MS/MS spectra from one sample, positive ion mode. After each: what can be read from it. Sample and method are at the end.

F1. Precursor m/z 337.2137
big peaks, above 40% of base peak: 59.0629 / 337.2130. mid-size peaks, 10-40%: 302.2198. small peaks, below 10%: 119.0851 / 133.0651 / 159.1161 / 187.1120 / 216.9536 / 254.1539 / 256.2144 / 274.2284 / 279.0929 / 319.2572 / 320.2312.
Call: Tentative composition C18H34KO3+. Another ion of the same compound would help confirm this. Retention 1.0 min.

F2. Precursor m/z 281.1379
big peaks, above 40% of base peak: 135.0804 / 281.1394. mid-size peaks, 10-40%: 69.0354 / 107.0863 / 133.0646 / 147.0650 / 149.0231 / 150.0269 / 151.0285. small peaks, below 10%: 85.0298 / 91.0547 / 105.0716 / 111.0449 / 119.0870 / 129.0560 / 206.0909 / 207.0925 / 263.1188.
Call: Neutral losses: C6H10O4 to 135.0804. Fragments with one fitting formula: 107.0863 C8H11+, 91.0547 C7H7+. Retention 0.7 min.

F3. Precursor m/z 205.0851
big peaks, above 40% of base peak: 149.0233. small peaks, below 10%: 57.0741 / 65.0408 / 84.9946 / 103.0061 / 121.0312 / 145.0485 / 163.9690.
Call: Tentatively Monobutyl phthalate, CCCCOC(=O)c1ccccc1C(=O)O (C12H14O4, [M+H-H2O]+). A better scan would help confirm this. (p = 0.70). Retention 1.1 min.
Peaks:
- 149.0233: C8H5O3+ loss of C4H8
Candidates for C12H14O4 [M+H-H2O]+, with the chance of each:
- Monobutyl phthalate, CCCCOC(=O)c1ccccc1C(=O)O (70%)
- something else (30%)

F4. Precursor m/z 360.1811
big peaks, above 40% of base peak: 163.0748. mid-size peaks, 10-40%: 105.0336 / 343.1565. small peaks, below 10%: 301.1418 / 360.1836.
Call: [M+NH4]+ of C20H22O5; a weak lead is Di(propylene glycol) dibenzoate, CC(COCC(C)OC(=O)c1ccccc1)OC(=O)c1ccccc1 or something close to it. (p = 0.58). Retention 0.9 min.
Peaks:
- 360.1836: precursor
- 163.0748: C10H11O2+
- 105.0336: C7H5O+
Candidates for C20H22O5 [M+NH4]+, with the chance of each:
- Di(propylene glycol) dibenzoate, CC(COCC(C)OC(=O)c1ccccc1)OC(=O)c1ccccc1 (40%)
- 3-(3-benzoyloxypropoxy)propyl benzoate, O=C(OCCCOCCCOC(=O)c1ccccc1)c1ccccc1 (8%)
- 2-(2-benzoyloxypropoxy)propyl benzoate, CC(COC(=O)c1ccccc1)OCC(C)OC(=O)c1ccccc1 (4%)
- 2-(1-benzoyloxypropan-2-yloxy)propyl benzoate, CC(COC(=O)c1ccccc1)OC(C)COC(=O)c1ccccc1 (3%)
- something else (45%)

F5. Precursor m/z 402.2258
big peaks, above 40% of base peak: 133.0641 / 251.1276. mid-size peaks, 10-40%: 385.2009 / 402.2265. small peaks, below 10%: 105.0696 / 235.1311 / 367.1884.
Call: Tentative composition C23H32NO5+. (p = 0.67). Retention 1.0 min.
Peaks:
- 402.2265: precursor
- 385.2009: C23H29O5+ loss of NH3
- 251.1276: C14H19O4+
- 133.0641: C9H9O+

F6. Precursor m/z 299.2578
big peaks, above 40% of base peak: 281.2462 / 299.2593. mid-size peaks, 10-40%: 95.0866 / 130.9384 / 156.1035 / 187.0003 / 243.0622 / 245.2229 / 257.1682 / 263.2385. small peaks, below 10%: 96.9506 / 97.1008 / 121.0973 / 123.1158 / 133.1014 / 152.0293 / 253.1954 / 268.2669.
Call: Tentative composition C18H35O3+. A better scan would help confirm this. Retention 1.1 min.

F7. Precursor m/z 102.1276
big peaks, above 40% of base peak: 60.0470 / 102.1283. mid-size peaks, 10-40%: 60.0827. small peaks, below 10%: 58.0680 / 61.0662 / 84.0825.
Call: Tentative composition C6H16N+. Retention 1.0 min.

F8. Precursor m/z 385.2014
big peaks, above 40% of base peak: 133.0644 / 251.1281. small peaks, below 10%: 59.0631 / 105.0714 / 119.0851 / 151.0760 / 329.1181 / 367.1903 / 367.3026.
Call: Likely formula C23H28O5 ([M+H]+, ion C23H29O5+). (p = 0.85). Retention 1.0 min.
Peaks:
- 367.1903: C23H27O4+ loss of H2O
- 251.1281: C14H19O4+
- 133.0644: C9H9O+
- 119.0851: C9H11+

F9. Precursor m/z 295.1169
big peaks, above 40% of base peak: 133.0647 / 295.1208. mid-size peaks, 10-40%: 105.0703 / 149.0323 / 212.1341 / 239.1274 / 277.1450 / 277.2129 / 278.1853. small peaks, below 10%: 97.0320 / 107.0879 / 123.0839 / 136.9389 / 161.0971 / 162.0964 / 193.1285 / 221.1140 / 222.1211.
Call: Neutral losses: C6H10O5 to 133.0647. Fragments with one fitting formula: 105.0703 C8H9+. Retention 0.6 min.

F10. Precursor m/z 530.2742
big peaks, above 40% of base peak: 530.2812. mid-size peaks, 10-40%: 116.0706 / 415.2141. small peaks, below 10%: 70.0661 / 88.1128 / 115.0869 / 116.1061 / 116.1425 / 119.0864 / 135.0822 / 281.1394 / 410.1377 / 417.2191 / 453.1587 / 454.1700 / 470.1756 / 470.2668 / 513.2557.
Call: Fragments with one fitting formula: 119.0864 C9H11+, 116.1425 C7H18N+, 116.0706 C5H10NO2+, 115.0869 C5H11N2O+, 88.1128 C5H14N+. Retention 0.7 min.

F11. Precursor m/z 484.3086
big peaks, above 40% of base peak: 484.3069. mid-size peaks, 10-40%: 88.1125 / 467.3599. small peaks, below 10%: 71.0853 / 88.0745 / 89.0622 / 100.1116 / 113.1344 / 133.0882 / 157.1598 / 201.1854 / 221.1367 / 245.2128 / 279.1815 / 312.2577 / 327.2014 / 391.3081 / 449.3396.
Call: Fragments with one fitting formula: 88.1125 C5H14N+, 71.0853 C5H11+. Retention 0.9 min.

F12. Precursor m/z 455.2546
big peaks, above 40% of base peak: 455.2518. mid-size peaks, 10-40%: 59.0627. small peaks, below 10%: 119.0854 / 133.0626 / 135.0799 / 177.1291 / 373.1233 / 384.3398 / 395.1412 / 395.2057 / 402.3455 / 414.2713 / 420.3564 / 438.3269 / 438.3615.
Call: Tentative composition C26H35N2O5+. Another ion of the same compound would help confirm this. Retention 1.0 min.

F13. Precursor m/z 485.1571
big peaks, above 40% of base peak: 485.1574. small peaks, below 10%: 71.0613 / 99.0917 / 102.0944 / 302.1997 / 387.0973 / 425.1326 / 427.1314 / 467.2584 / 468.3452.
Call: Fragments with one fitting formula: 99.0917 C5H11N2+, 71.0613 C3H7N2+. Retention 0.5 min.

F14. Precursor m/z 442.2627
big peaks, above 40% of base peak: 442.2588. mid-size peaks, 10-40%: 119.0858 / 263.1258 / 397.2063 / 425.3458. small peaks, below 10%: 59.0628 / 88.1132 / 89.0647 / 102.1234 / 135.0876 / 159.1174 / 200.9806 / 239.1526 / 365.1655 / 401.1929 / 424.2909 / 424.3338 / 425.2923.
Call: Fragments with one fitting formula: 159.1174 C12H15+, 119.0858 C9H11+. Retention 1.0 min.

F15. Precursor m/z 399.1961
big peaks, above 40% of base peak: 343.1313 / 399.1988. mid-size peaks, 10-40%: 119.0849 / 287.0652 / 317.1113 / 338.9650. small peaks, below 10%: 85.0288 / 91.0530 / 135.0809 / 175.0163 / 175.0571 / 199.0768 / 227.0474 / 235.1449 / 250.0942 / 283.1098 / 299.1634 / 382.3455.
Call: Fragments with one fitting formula: 119.0849 C9H11+, 85.0288 C4H5O2+. Retention 1.0 min.

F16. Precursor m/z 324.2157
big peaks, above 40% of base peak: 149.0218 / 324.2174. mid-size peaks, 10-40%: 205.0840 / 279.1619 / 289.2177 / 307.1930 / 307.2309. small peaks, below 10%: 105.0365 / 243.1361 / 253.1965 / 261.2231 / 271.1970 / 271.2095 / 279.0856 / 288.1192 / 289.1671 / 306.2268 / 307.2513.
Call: Tentative composition C18H30NO4+. A better scan would help confirm this. Retention 0.9 min.

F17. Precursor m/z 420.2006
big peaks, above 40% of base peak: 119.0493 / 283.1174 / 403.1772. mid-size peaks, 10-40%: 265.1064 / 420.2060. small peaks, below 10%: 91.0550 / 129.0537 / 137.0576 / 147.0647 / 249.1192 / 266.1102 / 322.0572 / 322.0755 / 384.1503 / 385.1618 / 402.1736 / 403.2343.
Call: Ranked ion formulas (unconfirmed): C22H30NO7+ (66% of fragment height). Retention 0.5 min.

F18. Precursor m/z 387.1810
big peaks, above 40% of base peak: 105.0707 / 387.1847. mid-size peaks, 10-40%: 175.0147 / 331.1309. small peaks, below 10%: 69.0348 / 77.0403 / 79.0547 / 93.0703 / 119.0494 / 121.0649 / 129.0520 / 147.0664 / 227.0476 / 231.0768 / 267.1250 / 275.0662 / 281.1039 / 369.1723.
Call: Fragments with one fitting formula: 121.0649 C8H9O+, 105.0707 C8H9+. Retention 0.6 min.

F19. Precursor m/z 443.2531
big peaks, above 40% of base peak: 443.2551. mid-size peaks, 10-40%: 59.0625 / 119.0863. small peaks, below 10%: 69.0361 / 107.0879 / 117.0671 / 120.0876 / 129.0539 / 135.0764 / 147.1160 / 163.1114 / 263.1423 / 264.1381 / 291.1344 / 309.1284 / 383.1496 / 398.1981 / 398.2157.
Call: Fragments with one fitting formula: 147.1160 C11H15+, 119.0863 C9H11+. Retention 0.9 min.

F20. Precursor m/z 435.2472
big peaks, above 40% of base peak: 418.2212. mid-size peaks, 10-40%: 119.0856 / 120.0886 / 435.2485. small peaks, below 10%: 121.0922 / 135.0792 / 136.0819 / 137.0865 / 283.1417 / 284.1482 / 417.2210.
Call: Neutral losses: NH3 to 418.2212. Fragments with one fitting formula: 119.0856 C9H11+. Ranked ion formulas (unconfirmed): C21H36N2NaO6+ (66% of fragment height). Retention 0.6 min.

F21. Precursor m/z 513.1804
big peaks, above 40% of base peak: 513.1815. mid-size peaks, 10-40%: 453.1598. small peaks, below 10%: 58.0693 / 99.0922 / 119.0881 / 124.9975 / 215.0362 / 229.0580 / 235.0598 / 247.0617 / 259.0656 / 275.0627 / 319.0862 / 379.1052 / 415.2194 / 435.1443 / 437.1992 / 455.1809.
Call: Neutral losses: C2H4O2 to 453.1598. Fragments with one fitting formula: 99.0922 C5H11N2+. Retention 0.7 min.

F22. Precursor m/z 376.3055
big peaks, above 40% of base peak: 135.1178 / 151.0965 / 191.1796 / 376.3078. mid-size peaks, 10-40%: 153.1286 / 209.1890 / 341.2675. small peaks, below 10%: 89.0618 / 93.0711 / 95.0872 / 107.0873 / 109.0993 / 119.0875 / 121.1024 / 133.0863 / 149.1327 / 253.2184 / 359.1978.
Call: Neutral losses: H2O + NH3 to 341.2675. Fragments with one fitting formula: 149.1327 C11H17+, 133.0863 C6H13O3+. Retention 0.8 min.

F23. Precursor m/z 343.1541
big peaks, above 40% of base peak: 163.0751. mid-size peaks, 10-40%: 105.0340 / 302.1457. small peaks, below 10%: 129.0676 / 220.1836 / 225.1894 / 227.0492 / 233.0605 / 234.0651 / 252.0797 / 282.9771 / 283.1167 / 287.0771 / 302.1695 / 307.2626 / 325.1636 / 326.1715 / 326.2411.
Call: Tentative composition C20H23O5+. Another ion of the same compound would help confirm this. (p = 0.90). Retention 0.9 min.
Peaks:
- 163.0751: C10H11O2+
- 105.0340: C7H5O+

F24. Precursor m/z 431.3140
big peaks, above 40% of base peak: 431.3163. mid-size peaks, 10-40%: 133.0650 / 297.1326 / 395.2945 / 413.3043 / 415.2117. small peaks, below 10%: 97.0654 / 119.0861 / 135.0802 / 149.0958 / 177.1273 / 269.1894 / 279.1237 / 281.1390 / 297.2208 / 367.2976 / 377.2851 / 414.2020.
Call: Likely CC(CCCC(C)C1CCC2C3C(O)CC4=CC(=O)CCC4(C)C3CCC12C)C(=O)O (C27H42O4, [M+H]+). Likely class: Steroids and steroid derivatives. (p = 0.74). Retention 0.8 min.
Peaks:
- 431.3163: precursor
- 413.3043: C27H41O3+ loss of H2O
- 395.2945: C27H39O2+ loss of 2 H2O
- 377.2851: C27H37O+ loss of 3 H2O
- 367.2976: C26H39O+ loss of CH2O2 + H2O
- 297.2208: C21H29O+
- 269.1894: C19H25O+
- 177.1273: C12H17O+
- 149.0958: C10H13O+
- 135.0802: C9H11O+
- 133.0650: C9H9O+
- 119.0861: C9H11+
- 97.0654: C6H9O+
Candidates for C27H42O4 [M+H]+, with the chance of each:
- CC(CCCC(C)C1CCC2C3C(O)CC4=CC(=O)CCC4(C)C3CCC12C)C(=O)O (74%)
- CC(CCCC(C)C1(O)CCC2C3CCC4=CC(=O)CCC4(C)C3CCC21C)C(=O)O (4%)
- something else (22%)

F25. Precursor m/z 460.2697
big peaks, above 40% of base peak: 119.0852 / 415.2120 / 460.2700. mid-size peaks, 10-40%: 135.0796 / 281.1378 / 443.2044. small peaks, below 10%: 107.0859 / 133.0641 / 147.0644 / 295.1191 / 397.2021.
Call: Tentative composition C26H38NO6+. (p = 0.59). Retention 0.6 min.
Peaks:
- 460.2700: precursor
- 415.2120: C24H31O6+ loss of C2H7N
- 281.1378: C15H21O5+
- 135.0796: C9H11O+
- 119.0852: C9H11+

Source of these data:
Organism: Homo sapiens
Treatment: BSA-oleate
Dose: 200 µM oleate for 24 h
Material: HuH-7_Lok liver cell line cells
Strain: HuH-7_Lok
Genotype: PNPLA3 wild type overexpression
Medium: delipidated serum DMEM
Dataset: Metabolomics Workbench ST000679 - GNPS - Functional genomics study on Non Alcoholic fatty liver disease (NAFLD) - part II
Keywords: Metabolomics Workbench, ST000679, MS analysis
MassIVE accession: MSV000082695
